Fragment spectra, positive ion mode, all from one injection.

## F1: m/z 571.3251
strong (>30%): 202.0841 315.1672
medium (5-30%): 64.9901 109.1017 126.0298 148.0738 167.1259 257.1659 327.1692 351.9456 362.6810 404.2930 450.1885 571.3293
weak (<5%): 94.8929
Ion formula probably C31H48NaO8+. This scan alone may not settle the call. Observed at 5.1 min.
Assigned peaks: m/z 109.1017 C8H13+ | m/z 571.3293 precursor

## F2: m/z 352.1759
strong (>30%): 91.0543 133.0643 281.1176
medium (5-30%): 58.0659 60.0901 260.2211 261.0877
Ranked ion formulas (unconfirmed): C18H26NO6+ (63% of fragment height). Assuming C18H26NO6+: main product ions: 281.1176 C18H17O3+, 133.0643 C9H9O+, 91.0543 C7H7+. Observed at 2.7 min.

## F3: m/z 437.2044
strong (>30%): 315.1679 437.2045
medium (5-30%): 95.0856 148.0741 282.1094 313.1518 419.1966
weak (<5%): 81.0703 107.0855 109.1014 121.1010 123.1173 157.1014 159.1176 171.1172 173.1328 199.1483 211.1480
Ion formula probably C23H30N2NaO5+. This scan alone may not settle the call. Observed at 4.1 min.
Assigned peaks: m/z 81.0703 C6H9+ | m/z 95.0856 C7H11+ | m/z 107.0855 C8H11+ | m/z 109.1014 C8H13+ | m/z 121.1010 C9H13+ | m/z 123.1173 C9H15+ | m/z 148.0741 C7H11NNaO+ | m/z 157.1014 C12H13+ | m/z 159.1176 C12H15+ | m/z 171.1172 C13H15+ | m/z 173.1328 C13H17+ | m/z 199.1483 C15H19+ | m/z 211.1480 C16H19+ | m/z 282.1094 C15H17NNaO3+ | m/z 313.1518 C16H22N2NaO3+ | m/z 315.1679 C16H24N2NaO3+ | m/z 437.2045 precursor

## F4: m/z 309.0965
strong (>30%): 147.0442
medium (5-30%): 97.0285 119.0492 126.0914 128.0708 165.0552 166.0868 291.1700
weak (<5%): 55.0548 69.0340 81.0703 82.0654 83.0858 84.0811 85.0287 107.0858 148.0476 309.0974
Ion formula probably C15H17O7+. Observed at 3.4 min.
Assigned peaks: m/z 69.0340 C4H5O+ | m/z 83.0858 C6H11+ | m/z 85.0287 C4H5O2+ | m/z 97.0285 C5H5O2+ | m/z 119.0492 C8H7O+ | m/z 147.0442 C9H7O2+ | m/z 165.0552 C9H9O3+ | m/z 309.0974 precursor

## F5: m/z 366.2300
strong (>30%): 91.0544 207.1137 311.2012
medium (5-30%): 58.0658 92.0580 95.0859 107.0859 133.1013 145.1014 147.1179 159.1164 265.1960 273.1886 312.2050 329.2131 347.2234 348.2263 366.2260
By mass alone: 159.1164 C12H15+, 145.1014 C11H13+, 133.1013 C10H13+, 107.0859 C8H11+, 95.0859 C7H11+, 91.0544 C7H7+, 58.0658 C3H8N+. Often a marker: 91.0544 (benzyl or tropylium); isomers are possible. Observed at 2.9 min.

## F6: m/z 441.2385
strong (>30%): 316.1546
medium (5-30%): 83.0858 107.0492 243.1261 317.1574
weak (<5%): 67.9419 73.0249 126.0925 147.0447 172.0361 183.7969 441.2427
By mass alone: 107.0492 C7H7O+, 83.0858 C6H11+. Observed at 2.9 min.

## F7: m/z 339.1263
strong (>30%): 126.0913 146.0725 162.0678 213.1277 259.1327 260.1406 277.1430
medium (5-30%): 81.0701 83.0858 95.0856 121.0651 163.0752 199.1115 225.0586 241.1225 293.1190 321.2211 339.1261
By mass alone: 126.0913 C7H12NO+, 121.0651 C8H9O+, 95.0856 C7H11+, 83.0858 C6H11+, 81.0701 C6H9+. Observed at 3.8 min.

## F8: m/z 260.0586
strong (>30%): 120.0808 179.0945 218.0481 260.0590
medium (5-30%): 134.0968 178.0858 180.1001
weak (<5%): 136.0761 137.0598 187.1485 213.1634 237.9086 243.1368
Losses from the precursor: C2H2O to 218.0481. Ranked ion formulas (unconfirmed): C10H14NO5S+ (76% of fragment height). Top candidate: [M+H]+ of C10H13NO5S. Assuming C10H14NO5S+: fragments: 218.0481 C8H12NO4S+, 178.0858 C10H12NO2+, 136.0761 C8H10NO+, 134.0968 C9H12N+, 120.0808 C8H10N+. Observed at 2.9 min.

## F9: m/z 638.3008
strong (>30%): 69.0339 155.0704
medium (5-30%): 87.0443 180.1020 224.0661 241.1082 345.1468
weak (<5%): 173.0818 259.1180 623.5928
[M+NH4]+ of C28H44O15, probably CC(O)CC(=O)OC(C)CC(=O)OC(C)CC(=O)OC(C)CC(=O)OC(C)CC(=O)OC(C)CC(=O)OC(C)CC(=O)O. Observed at 5.1 min.
Candidates for C28H44O15 [M+NH4]+, with the chance of each: CC(O)CC(=O)OC(C)CC(=O)OC(C)CC(=O)OC(C)CC(=O)OC(C)CC(=O)OC(C)CC(=O)OC(C)CC(=O)O (0.76) | not listed (0.24)
Assigned peaks: m/z 69.0339 C4H5O+ | m/z 87.0443 C4H7O2+ | m/z 155.0704 C8H11O3+ | m/z 173.0818 C8H13O4+ | m/z 180.1020 C10H14NO2+ | m/z 241.1082 C12H17O5+ | m/z 259.1180 C12H19O6+

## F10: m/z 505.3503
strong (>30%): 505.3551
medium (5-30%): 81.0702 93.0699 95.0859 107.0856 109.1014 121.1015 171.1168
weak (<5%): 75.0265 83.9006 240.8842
Ion formula probably C30H49O6+. This ion alone may not settle the call. Observed at 4.8 min.
Assigned peaks: m/z 81.0702 C6H9+ | m/z 93.0699 C7H9+ | m/z 95.0859 C7H11+ | m/z 107.0856 C8H11+ | m/z 109.1014 C8H13+ | m/z 121.1015 C9H13+ | m/z 171.1168 C13H15+ | m/z 505.3551 precursor

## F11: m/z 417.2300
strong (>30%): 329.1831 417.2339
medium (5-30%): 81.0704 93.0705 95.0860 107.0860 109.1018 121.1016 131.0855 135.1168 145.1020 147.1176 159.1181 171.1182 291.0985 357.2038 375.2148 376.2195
By mass alone: 147.1176 C11H15+, 145.1020 C11H13+, 135.1168 C10H15+, 131.0855 C10H11+, 121.1016 C9H13+, 109.1018 C8H13+, 107.0860 C8H11+, 95.0860 C7H11+, 93.0705 C7H9+, 81.0704 C6H9+. Observed at 3.8 min.

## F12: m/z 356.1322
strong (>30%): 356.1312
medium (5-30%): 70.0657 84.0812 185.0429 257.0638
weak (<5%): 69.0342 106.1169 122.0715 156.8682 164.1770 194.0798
Losses from the precursor: C6H10O5 to 194.0798. By mass alone: 122.0715 C6H8N3+, 84.0812 C5H10N+, 70.0657 C4H8N+, 69.0342 C4H5O+. Often a marker: 84.0812 (lysine or pipecolate immonium), 70.0657 (proline immonium); isomers are possible. Observed at 0.5 min.

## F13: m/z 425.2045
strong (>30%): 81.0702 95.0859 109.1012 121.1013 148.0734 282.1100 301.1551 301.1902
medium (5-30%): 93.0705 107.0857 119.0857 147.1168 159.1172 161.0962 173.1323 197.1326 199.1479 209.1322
By mass alone: 173.1323 C13H17+, 159.1172 C12H15+, 147.1168 C11H15+, 121.1013 C9H13+, 119.0857 C9H11+, 109.1012 C8H13+, 107.0857 C8H11+, 95.0859 C7H11+, 93.0705 C7H9+, 81.0702 C6H9+. Ranked ion formulas (unconfirmed): C22H30N2NaO5+ (100% of fragment height). Observed at 4.1 min.

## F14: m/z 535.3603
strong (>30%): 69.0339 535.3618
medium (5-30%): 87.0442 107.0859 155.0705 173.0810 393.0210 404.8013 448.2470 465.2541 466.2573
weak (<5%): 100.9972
By mass alone: 155.0705 C8H11O3+, 107.0859 C8H11+, 87.0442 C4H7O2+, 69.0339 C4H5O+. Ranked ion formulas (unconfirmed): C29H52NaO7+ (55% of fragment height). Observed at 4.7 min.

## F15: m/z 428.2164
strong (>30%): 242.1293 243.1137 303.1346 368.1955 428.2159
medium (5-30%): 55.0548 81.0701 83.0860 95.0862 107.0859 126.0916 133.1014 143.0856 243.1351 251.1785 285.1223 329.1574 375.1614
Losses from the precursor: C2H4O2 to 368.1955. By mass alone: 143.0856 C11H11+, 133.1014 C10H13+, 126.0916 C7H12NO+, 107.0859 C8H11+, 95.0862 C7H11+, 83.0860 C6H11+, 81.0701 C6H9+, 55.0548 C4H7+. Observed at 3.5 min.

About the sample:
Species: Rattus norvegicus
Mass spectrometer: Q Exactive
Preparation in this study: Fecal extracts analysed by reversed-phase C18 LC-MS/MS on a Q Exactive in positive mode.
Material: feces
Treatment: prebiotic diet
Setting: normal light-dark cycle
Dataset: ONR Primary - Rat - fecal
Tags: ONR, Stool, metabolomics, sleep, GNPS
Accession: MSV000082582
